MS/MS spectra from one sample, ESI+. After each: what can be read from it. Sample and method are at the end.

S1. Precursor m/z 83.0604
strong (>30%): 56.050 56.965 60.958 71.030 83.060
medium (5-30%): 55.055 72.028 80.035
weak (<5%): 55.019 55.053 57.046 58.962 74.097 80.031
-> Composition C4H7N2+; not identified further. This scan alone may not settle the call. RT = 4.3 min

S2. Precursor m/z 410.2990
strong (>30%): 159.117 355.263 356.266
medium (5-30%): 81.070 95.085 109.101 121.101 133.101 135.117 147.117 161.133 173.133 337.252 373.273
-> Likely Muricholic acid, CC(CCC(=O)O)C1CCC2C3C(O)C(O)C4CC(O)CCC4(C)C3CCC12C or a close isomer (C24H40O5, [M+H]+). Likely class: Steroids and steroid derivatives. What was isolated is the M+1 isotope of that ion. (p = 0.86). RT = 4.3 min

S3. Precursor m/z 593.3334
strong (>30%): 180.102 [C10H14NO2+] 303.169 [C17H23N2O3+] 343.165 [C19H23N2O4+] 344.172 [C19H24N2O4+•]
medium (5-30%): 124.076 [C7H10NO+] 126.022 166.087 [C9H12NO2+] 181.105 188.071 [C11H10NO2+] 304.172 345.177 468.249 [C26H34N3O5+] 470.263 [C26H36N3O5+] 593.334 [C33H45N4O6+ precursor]
-> [M+H]+ of C33H44N4O6; best candidate, uncertain: Urobilinogen, CCC1=C(C)C(Cc2[nH]c(Cc3[nH]c(CC4NC(=O)C(C)=C4CC)c(C)c3CCC(=O)O)c(CCC(=O)O)c2C)NC1=O. Likely class: Tetrapyrroles and derivatives. (p = 0.61). RT = 4.3 min.
Candidates for C33H44N4O6 [M+H]+, with the chance of each: Urobilinogen, CCC1=C(C)C(Cc2[nH]c(Cc3[nH]c(CC4NC(=O)C(C)=C4CC)c(C)c3CCC(=O)O)c(CCC(=O)O)c2C)NC1=O, p=0.61; CCC1=C(C)C(Cc2[nH]c(Cc3[nH]c(CC4NC(=O)C(CC)=C4C)c(C)c3CCC(=O)O)c(CCC(=O)O)c2C)NC1=O, p=0.06; none of these, p=0.33

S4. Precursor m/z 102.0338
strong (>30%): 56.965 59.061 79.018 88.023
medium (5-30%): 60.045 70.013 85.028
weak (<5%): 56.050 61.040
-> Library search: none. No confident formula. RT = 4.3 min

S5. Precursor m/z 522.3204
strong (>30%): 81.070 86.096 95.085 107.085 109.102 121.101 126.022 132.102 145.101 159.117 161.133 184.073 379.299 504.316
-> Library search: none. No confident formula. Small ions: 161.133 C12H17+, 159.117 C12H15+, 145.101 C11H13+, 121.101 C9H13+, 107.085 C8H11+, 95.085 C7H11+, 86.096 C5H12N+, 81.070 C6H9+. RT = 4.3 min

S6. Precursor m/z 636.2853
strong (>30%): 126.022 [C2H8NO3S+] 145.101 [C11H13+] 180.102 [C10H14NO2+] 267.211 [C20H27+] 345.144 355.271 377.283 [C27H37O+] 502.299 503.311 504.310
medium (5-30%): 95.087 [C7H11+] 107.087 [C8H11+] 159.119 520.319
-> Best ion formula, uncertain: C29H50NO10S2+. This scan alone may not settle the call. (p = 0.66). RT = 4.3 min

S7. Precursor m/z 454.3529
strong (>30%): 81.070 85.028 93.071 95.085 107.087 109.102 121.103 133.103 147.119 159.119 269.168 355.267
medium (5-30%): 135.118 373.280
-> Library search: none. No confident formula. Small ions: 107.087 C8H11+, 95.085 C7H11+, 93.071 C7H9+, 85.028 C4H5O2+, 81.070 C6H9+. RT = 4.3 min

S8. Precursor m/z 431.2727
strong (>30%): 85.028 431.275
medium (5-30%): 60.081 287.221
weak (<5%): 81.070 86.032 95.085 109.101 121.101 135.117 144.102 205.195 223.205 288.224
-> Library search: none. No confident formula. Small ions: 135.117 C10H15+, 121.101 C9H13+, 109.101 C8H13+, 95.085 C7H11+, 85.028 C4H5O2+, 81.070 C6H9+, 60.081 C3H10N+. Commonly read as 85.028 (the acylcarnitine marker), though other structures fit. RT = 4.3 min

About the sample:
Sample origin: Mus musculus
MS platform: Q-Exactive
Preparation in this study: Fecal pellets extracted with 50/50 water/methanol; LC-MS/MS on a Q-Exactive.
Sample: genotype: LDLR knockout; extract: 50/50 water/methanol; treatment: intermittent hypoxia (IHH); setting: In chamber; time: collection 15; material: feces; latitude and longitude as deposited: 32.84 N, 117.26 W; medium: high-fat diet; dose: 8 weeks; cage: 2
Study: Mouse Fecal Metabolites
